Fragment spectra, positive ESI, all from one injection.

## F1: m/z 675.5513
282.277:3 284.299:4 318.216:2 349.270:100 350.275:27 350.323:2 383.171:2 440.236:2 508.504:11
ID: Best ion formula, uncertain: C40H76NaO6+. Another ion of the same compound would help confirm this. It comes off at 7.1 min.
Peak assignments: 349.270 C20H38NaO3+

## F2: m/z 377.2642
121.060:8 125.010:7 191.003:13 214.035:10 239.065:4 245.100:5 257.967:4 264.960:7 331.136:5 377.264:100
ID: Best ion formula, uncertain: C21H38NaO4+. Another ion of the same compound would help confirm this. It comes off at 6.7 min.

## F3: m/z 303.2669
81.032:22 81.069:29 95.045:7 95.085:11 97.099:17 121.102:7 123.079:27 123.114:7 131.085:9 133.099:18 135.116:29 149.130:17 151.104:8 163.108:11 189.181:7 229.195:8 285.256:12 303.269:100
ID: Best ion formula, uncertain: C21H35O+. It comes off at 6.5 min.

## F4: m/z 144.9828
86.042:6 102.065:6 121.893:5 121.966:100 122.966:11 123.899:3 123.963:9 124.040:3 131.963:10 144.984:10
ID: Likely inorganic or metal-containing ion. It comes off at 9.0 min.

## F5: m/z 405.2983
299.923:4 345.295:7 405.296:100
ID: The ion is C23H42NaO4+. Another ion of the same compound would help confirm this. It comes off at 6.4 min.

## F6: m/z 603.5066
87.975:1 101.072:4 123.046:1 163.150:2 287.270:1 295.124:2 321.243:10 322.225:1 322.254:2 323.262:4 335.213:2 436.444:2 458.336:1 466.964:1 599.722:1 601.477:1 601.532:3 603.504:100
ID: By mass alone: 101.072 C4H9N2O+. It comes off at 9.2 min.

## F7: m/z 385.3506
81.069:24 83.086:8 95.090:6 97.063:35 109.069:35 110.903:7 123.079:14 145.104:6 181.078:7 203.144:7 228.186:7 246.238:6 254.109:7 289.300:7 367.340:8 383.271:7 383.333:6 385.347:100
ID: Losses from the precursor: H2O to 367.340. By mass alone: 83.086 C6H11+, 81.069 C6H9+. It comes off at 9.0 min.

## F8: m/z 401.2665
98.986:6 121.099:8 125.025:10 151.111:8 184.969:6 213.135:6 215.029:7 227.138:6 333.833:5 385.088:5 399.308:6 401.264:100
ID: Best ion formula, uncertain: C23H38NaO4+. A better scan would help confirm this. It comes off at 6.3 min.

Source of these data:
Organism or sample type: Homo sapiens
MS platform: maXis
Clinical group: healthy
Material: feces
Extract: methanol-water (1:1)
Method: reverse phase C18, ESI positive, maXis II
Data set: twin study
Tags: fecal, NAFLD, twins
MassIVE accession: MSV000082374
